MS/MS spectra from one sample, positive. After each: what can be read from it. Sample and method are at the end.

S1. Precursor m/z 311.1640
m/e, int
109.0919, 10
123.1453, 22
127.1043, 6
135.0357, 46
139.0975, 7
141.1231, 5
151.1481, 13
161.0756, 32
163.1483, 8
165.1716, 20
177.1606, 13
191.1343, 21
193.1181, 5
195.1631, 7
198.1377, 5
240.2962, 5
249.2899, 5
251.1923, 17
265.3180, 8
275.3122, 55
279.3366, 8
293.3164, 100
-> The ion is C20H23O3+. This scan alone may not settle the call. Much of the strong signal is not assigned to this ion. Retention time: 1265 s.

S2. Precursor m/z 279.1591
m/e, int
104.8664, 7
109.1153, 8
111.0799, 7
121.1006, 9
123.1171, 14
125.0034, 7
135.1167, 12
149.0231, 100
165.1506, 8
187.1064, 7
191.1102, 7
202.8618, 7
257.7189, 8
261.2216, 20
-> [M+H]+ of C16H22O4; a weak lead is Dibutyl phthalate, CCCCOC(=O)c1ccccc1C(=O)OCCCC or something close to it. Class: Benzene and substituted derivatives. Estimated probability 0.60. Retention time: 1274 s.
Peak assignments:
  149.0231 = C8H5O3+
  135.1167 = C10H15+
  123.1171 = C9H15+
  121.1006 = C9H13+
  111.0799 = C7H11O+
Chance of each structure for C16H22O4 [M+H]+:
  Dibutyl phthalate, CCCCOC(=O)c1ccccc1C(=O)OCCCC, p=0.19
  Diisobutyl phthalate, CC(C)COC(=O)c1ccccc1C(=O)OCC(C)C, p=0.03
  something else, p=0.78

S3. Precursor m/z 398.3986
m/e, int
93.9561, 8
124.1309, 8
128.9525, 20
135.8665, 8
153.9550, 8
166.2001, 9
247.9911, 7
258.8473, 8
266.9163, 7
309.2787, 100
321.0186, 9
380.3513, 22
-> Ion formula probably C25H52NO2+. This scan alone may not settle the call. Retention time: 1463 s.

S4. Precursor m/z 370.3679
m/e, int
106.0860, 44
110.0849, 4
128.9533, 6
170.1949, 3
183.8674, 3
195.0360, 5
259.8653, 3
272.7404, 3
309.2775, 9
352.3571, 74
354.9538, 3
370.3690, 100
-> Ion formula probably C23H48NO2+. This ion alone may not settle the call. Estimated probability 0.80. Retention time: 1454 s.
Peak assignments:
  370.3690 = precursor
  352.3571 = C23H46NO+ (loss of H2O)

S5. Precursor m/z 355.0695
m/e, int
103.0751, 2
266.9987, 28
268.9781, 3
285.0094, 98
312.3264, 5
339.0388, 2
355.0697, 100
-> Reads as siloxane background ion. Estimated probability 0.95. Retention time: 1330 s.

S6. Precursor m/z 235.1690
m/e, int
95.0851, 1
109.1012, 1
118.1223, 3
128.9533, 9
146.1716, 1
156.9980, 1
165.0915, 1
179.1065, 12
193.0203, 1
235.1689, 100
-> [M+H]+ of C15H22O2; a weak lead is 3,5-Ditert-butyl-4-hydroxybenzaldehyde, CC(C)(C)c1cc(C=O)cc(C(C)(C)C)c1O or something close to it. Retention time: 1386 s.

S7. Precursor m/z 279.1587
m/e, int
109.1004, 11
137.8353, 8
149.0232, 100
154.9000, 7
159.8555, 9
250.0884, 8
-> [M+H]+ of C16H22O4; a weak lead is Dibutyl phthalate, CCCCOC(=O)c1ccccc1C(=O)OCCCC or something close to it. Class: Benzene and substituted derivatives. Estimated probability 0.53. Retention time: 1418 s.
Peak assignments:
  149.0232 = C8H5O3+
  109.1004 = C8H13+
Chance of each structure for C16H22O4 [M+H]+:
  Dibutyl phthalate, CCCCOC(=O)c1ccccc1C(=O)OCCCC, p=0.36
  Diisobutyl phthalate, CC(C)COC(=O)c1ccccc1C(=O)OCC(C)C, p=0.06
  Octyl hydrogen phthalate, CCCCCCCCOC(=O)c1ccccc1C(=O)O, p=0.04
  something else, p=0.54

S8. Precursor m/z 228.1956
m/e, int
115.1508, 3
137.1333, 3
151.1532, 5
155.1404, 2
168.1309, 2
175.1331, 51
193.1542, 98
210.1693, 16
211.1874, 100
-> The ion is C13H26NO2+. This scan alone may not settle the call. Much of the strong signal is not assigned to this ion. Retention time: 1277 s.

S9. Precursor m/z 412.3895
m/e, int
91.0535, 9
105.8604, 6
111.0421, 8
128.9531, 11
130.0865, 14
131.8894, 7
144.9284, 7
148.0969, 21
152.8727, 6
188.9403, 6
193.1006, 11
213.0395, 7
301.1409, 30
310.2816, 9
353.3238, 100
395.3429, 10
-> Ion formula probably C24H50N3O2+. This scan alone may not settle the call. Much of the strong signal is not assigned to this ion. Retention time: 1472 s.

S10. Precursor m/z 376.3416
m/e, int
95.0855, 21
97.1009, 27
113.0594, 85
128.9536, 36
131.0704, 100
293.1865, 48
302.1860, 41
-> Ion formula probably C21H46NO4+. Estimated probability 0.66. Retention time: 1461 s.
Peak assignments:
  131.0704 = C6H11O3+
  113.0594 = C6H9O2+
  97.1009 = C7H13+
  95.0855 = C7H11+
Chance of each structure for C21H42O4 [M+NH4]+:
  2-methyl-6-[(2R)-pentadecan-2-yl]oxyoxane-3,5-diol, CCCCCCCCCCCCCC(C)OC1OC(C)C(O)CC1O, p=0.49
  something else, p=0.51

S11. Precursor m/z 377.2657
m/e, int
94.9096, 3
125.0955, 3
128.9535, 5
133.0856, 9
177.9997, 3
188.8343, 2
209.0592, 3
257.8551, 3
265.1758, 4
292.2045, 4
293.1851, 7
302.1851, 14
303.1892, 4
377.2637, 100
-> Ion formula probably C21H38NaO4+. Retention time: 1349 s.

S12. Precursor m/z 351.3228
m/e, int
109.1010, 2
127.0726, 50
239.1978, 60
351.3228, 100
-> C19H39N6+; most likely C19H38N6 as [M+H]+. No structure assigned. Estimated probability 0.80. Retention time: 1358 s.
Peak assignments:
  351.3228 = precursor
  239.1978 = C11H23N6+
Chance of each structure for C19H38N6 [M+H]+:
  CC(C)(C)CC(C)(C)Nc1nc(N)nc(NC(C)(C)CC(C)(C)C)n1 (in silico), p=0.18
  something else, p=0.82

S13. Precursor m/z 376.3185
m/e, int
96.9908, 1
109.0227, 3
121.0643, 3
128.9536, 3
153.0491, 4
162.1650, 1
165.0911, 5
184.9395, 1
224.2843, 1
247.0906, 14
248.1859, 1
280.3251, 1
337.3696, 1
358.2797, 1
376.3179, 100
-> Fragments with one fitting formula: 165.0911 C10H13O2+, 121.0643 C8H9O+. Retention time: 1283 s.

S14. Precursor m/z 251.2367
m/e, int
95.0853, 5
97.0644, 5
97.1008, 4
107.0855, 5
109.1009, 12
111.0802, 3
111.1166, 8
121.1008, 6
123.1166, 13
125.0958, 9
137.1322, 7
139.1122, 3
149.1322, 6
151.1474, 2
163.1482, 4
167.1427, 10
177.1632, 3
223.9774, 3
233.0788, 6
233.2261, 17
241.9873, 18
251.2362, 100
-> The ion is C17H31O+. Estimated probability 0.99. Retention time: 1298 s.
Peak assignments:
  251.2362 = precursor
  233.2261 = C17H29+ (loss of H2O)
  177.1632 = C13H21+ (loss of C4H10O)
  167.1427 = C11H19O+ (loss of C6H12)
  163.1482 = C12H19+ (loss of C5H12O)
  151.1474 = C11H19+
  149.1322 = C11H17+
  139.1122 = C9H15O+
  137.1322 = C10H17+
  125.0958 = C8H13O+
  123.1166 = C9H15+
  121.1008 = C9H13+
  111.1166 = C8H15+
  111.0802 = C7H11O+
  109.1009 = C8H13+
  107.0855 = C8H11+
  97.1008 = C7H13+
  97.0644 = C6H9O+
  95.0853 = C7H11+

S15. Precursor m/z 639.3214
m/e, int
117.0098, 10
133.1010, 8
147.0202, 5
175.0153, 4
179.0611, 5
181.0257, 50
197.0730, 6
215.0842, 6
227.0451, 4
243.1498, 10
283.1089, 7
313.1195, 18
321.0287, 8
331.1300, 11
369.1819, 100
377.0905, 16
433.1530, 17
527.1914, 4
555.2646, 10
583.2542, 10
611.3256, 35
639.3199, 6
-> Precursor loses CO to 611.3256. Fragments with one fitting formula: 133.1010 C10H13+. Retention time: 1259 s.

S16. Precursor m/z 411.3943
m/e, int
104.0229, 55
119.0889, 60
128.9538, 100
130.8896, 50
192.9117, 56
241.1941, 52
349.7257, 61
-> Ion formula probably C25H51N2O2+. This scan alone may not settle the call. Retention time: 1458 s.

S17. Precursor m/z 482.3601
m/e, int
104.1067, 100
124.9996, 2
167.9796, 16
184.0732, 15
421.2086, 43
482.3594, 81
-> Probably LPC O-16:0, C24H52NO6P, as [M+H]+. Estimated probability 0.77. Retention time: 1354 s.
Peak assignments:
  482.3594 = precursor
  184.0732 = C5H15NO4P+
  104.1067 = C5H14NO+

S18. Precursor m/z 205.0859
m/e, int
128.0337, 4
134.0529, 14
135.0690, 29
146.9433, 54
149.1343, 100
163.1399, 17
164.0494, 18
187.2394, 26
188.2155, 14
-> Reads as inorganic or metal-containing ion. This scan alone may not settle the call. Estimated probability 0.77. Retention time: 1314 s.

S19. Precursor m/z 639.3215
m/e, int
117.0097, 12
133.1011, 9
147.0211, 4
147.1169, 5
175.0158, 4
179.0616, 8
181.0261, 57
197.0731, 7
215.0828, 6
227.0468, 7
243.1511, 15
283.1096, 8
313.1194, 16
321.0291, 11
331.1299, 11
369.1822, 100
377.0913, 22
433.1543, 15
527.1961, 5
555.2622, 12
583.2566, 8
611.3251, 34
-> Precursor loses CO to 611.3251. Fragments with one fitting formula: 133.1011 C10H13+. Retention time: 1368 s.

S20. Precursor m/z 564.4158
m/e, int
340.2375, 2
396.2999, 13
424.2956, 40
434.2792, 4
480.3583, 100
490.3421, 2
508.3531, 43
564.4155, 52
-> Ion formula probably C35H54N3O3+. Estimated probability 0.52. Retention time: 1447 s.
Peak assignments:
  564.4155 = precursor
  508.3531 = C31H46N3O3+ (loss of C4H8)
  480.3583 = C30H46N3O2+ (loss of C5H8O)
  434.2792 = C27H36N3O2+
  424.2956 = C26H38N3O2+
  396.2999 = C25H38N3O+

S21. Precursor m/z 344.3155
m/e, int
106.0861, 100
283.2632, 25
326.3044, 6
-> Likely N,N-bis(2-hydroxyethyl)hexadecanamide, CCCCCCCCCCCCCCCC(=O)N(CCO)CCO or a close isomer (C20H41NO3, [M+H]+). Class: Fatty Acyls. Estimated probability 0.76. Retention time: 1324 s.
Peak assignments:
  326.3044 = C20H40NO2+ (loss of H2O)
  283.2632 = C18H35O2+ (loss of C2H7NO)
  106.0861 = C4H12NO2+
Chance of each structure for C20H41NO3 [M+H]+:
  N,N-bis(2-hydroxyethyl)hexadecanamide, CCCCCCCCCCCCCCCC(=O)N(CCO)CCO, p=0.76
  something else, p=0.24

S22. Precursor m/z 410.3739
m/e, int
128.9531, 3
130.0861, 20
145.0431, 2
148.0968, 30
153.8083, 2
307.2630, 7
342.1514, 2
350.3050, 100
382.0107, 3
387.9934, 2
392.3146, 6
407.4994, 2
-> Fragments with one fitting formula: 148.0968 C6H14NO3+, 130.0861 C6H12NO2+. Retention time: 1280 s.

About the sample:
Sample origin: Homo sapiens
Instrument: LTQ Orbitrap Velos
Study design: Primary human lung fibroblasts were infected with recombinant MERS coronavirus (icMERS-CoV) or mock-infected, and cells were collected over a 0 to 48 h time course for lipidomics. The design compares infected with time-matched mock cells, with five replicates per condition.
Run details: method: lipidomics LC-MS/MS, positive mode, HSS T3, LTQ Orbitrap Velos; treatment: icMERS-CoV infection; time: 36 h; material: primary lung fibroblasts
Title: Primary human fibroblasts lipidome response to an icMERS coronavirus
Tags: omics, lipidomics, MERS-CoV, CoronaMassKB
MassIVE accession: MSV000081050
